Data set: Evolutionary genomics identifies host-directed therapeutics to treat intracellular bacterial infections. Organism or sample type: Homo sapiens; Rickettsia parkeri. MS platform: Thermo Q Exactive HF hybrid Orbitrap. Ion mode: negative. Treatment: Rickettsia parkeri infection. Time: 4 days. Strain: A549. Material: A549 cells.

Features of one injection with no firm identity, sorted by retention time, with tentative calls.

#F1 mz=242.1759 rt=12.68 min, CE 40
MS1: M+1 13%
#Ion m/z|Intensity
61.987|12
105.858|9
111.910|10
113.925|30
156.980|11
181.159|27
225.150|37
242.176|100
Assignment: Best ion formula, uncertain: C13H24NO3-. A better scan would help confirm this.

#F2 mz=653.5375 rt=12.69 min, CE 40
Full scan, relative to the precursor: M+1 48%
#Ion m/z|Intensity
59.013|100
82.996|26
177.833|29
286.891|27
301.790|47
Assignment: Best ion formula, uncertain: C39H73O7-. Some main peaks are unassigned, so the spectrum may be mixed.

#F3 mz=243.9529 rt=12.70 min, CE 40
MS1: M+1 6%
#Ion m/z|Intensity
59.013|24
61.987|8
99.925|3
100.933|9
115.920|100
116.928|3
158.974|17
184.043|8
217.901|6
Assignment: Reads as inorganic or metal-containing ion.
